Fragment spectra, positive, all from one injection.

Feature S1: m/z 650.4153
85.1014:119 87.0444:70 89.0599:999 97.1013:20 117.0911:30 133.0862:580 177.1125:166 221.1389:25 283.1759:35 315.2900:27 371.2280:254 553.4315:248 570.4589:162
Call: [M+NH4]+ of C29H60O12S; a weak lead is CCCCCCCCCCCCCOCCOCCOCCOCCOCCOCCOCCOCCOS(=O)(=O)O or something close to it. Likely class: Organic sulfuric acids and derivatives. Estimated probability 0.51. Eluted at 364 s.
Possible structures for C29H60O12S [M+NH4]+ (probability): 40% CCCCCCCCCCCCCOCCOCCOCCOCCOCCOCCOCCOCCOS(=O)(=O)O; 60% something else

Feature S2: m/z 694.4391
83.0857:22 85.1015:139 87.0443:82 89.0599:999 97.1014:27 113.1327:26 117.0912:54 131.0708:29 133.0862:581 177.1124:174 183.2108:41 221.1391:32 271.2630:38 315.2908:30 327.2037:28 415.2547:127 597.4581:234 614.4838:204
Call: [M+NH4]+ of C31H64O13S; a weak lead is CCCCCCCCCCCCCOCCOCCOCCOCCOCCOCCOCCOCCOCCOS(=O)(=O)O or something close to it. Estimated probability 0.51. Eluted at 369 s.
Possible structures for C31H64O13S [M+NH4]+ (probability): 35% CCCCCCCCCCCCCOCCOCCOCCOCCOCCOCCOCCOCCOCCOS(=O)(=O)O; 65% something else

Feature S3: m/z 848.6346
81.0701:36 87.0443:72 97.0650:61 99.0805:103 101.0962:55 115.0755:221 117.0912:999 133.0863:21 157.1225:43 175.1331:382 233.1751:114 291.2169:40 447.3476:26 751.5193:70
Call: Likely CC(O)COC(C)COC(C)COC(C)COC(C)COC(C)COC(C)COC(C)COC(C)COC(C)COC(C)COC(C)COC(C)COC(C)CO (C42H86O15, [M+NH4]+). Likely class: Organooxygen compounds. Estimated probability 0.78. Eluted at 364 s.
Possible structures for C42H86O15 [M+NH4]+ (probability): 78% CC(O)COC(C)COC(C)COC(C)COC(C)COC(C)COC(C)COC(C)COC(C)COC(C)COC(C)COC(C)COC(C)COC(C)CO; 22% something else

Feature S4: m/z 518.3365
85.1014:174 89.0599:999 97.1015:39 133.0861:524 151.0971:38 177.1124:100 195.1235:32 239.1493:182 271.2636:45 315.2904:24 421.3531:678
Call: Likely CCCCCCCCCCCCCOCCOCCOCCOCCOCCOS(=O)(=O)O or a close isomer (C23H48O9S, [M+NH4]+). Likely class: Organic sulfuric acids and derivatives. Estimated probability 0.70. Eluted at 370 s.
Possible structures for C23H48O9S [M+NH4]+ (probability): 70% CCCCCCCCCCCCCOCCOCCOCCOCCOCCOS(=O)(=O)O; 30% something else

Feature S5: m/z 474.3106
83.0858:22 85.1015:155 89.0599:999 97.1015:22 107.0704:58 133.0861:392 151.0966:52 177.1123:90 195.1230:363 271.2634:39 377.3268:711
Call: [M+NH4]+ of C21H44O8S; a weak lead is CCCCCCCCCCCCCOCCOCCOCCOCCOS(=O)(=O)O or something close to it. Likely class: Organic sulfuric acids and derivatives. Estimated probability 0.63. Eluted at 364 s.
Possible structures for C21H44O8S [M+NH4]+ (probability): 63% CCCCCCCCCCCCCOCCOCCOCCOCCOS(=O)(=O)O; 37% something else

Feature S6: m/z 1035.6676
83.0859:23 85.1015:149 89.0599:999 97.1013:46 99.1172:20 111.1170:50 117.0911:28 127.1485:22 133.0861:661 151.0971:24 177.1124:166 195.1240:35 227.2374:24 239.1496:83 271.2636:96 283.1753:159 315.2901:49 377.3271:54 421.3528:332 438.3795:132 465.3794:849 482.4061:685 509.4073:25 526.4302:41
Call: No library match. Formula: undetermined. Fragments with one fitting formula: 133.0861 C6H13O3+, 89.0599 C4H9O2+, 85.1015 C6H13+. Eluted at 366 s.

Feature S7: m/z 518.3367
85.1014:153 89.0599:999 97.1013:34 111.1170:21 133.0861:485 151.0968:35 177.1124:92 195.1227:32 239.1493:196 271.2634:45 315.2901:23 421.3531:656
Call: Likely CCCCCCCCCCCCCOCCOCCOCCOCCOCCOS(=O)(=O)O or a close isomer (C23H48O9S, [M+NH4]+). Likely class: Organic sulfuric acids and derivatives. Estimated probability 0.70. Eluted at 359 s.
Possible structures for C23H48O9S [M+NH4]+ (probability): 70% CCCCCCCCCCCCCOCCOCCOCCOCCOCCOS(=O)(=O)O; 30% something else

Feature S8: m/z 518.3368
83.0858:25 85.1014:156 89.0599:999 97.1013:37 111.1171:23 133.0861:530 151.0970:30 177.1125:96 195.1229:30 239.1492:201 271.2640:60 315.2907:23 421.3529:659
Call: Likely CCCCCCCCCCCCCOCCOCCOCCOCCOCCOS(=O)(=O)O or a close isomer (C23H48O9S, [M+NH4]+). Likely class: Organic sulfuric acids and derivatives. Estimated probability 0.70. Eluted at 364 s.
Possible structures for C23H48O9S [M+NH4]+ (probability): 70% CCCCCCCCCCCCCOCCOCCOCCOCCOCCOS(=O)(=O)O; 30% something else

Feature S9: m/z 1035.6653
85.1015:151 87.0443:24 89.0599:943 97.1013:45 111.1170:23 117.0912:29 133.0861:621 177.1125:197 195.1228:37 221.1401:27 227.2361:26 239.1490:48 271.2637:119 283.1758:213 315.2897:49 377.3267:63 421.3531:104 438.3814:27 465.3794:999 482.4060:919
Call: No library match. Formula: undetermined. Fragments with one fitting formula: 133.0861 C6H13O3+, 89.0599 C4H9O2+, 85.1015 C6H13+. Eluted at 366 s.

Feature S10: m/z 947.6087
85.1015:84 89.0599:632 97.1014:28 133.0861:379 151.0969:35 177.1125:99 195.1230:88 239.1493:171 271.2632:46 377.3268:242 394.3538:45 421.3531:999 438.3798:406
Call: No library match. Formula: undetermined. Fragments with one fitting formula: 133.0861 C6H13O3+, 89.0599 C4H9O2+, 85.1015 C6H13+. Eluted at 361 s.

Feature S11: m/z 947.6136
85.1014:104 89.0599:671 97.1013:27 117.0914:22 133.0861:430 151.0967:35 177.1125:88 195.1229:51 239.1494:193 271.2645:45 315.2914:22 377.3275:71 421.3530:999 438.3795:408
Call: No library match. Formula: undetermined. Fragments with one fitting formula: 133.0861 C6H13O3+, 89.0599 C4H9O2+, 85.1014 C6H13+. Eluted at 361 s.

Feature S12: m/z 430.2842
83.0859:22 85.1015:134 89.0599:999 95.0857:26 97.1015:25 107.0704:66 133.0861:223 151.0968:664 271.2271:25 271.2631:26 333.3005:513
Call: Likely 2-[2-(2-tridecoxyethoxy)ethoxy]ethyl hydrogen sulfate, CCCCCCCCCCCCCOCCOCCOCCOS(=O)(=O)O or a close isomer (C19H40O7S, [M+NH4]+). Likely class: Organic sulfuric acids and derivatives. Estimated probability 0.72. Eluted at 362 s.
Possible structures for C19H40O7S [M+NH4]+ (probability): 72% 2-[2-(2-tridecoxyethoxy)ethoxy]ethyl hydrogen sulfate, CCCCCCCCCCCCCOCCOCCOCCOS(=O)(=O)O; 28% something else

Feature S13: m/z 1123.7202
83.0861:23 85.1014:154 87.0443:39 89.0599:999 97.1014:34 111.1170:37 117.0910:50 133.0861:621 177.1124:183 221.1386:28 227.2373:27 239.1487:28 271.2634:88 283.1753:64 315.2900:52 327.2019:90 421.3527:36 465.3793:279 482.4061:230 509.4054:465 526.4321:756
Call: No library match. Formula: undetermined. Fragments with one fitting formula: 133.0861 C6H13O3+, 117.0910 C6H13O2+, 89.0599 C4H9O2+, 85.1014 C6H13+. Eluted at 368 s.

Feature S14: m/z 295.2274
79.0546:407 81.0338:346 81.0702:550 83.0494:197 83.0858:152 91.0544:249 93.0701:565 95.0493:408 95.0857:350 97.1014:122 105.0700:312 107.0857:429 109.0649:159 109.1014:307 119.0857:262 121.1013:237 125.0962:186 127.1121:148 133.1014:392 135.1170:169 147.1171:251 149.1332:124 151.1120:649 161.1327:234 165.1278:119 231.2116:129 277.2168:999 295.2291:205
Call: Likely formula C18H30O3 ([M+H]+, ion C18H31O3+). Likely class: Fatty Acyls. Estimated probability 0.97. Eluted at 369 s.

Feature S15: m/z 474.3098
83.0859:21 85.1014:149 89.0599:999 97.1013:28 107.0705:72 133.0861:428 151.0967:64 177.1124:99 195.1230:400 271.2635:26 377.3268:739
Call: [M+NH4]+ of C21H44O8S; a weak lead is CCCCCCCCCCCCCOCCOCCOCCOCCOS(=O)(=O)O or something close to it. Likely class: Organic sulfuric acids and derivatives. Estimated probability 0.63. Eluted at 370 s.
Possible structures for C21H44O8S [M+NH4]+ (probability): 63% CCCCCCCCCCCCCOCCOCCOCCOCCOS(=O)(=O)O; 37% something else

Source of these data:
Source given for the study: Homo sapiens
Mass spectrometer: Q Exactive
Preparation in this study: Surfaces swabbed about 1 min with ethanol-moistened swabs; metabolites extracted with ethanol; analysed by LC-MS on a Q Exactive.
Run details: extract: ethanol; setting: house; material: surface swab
Title: Homechem LCMS data
Tags: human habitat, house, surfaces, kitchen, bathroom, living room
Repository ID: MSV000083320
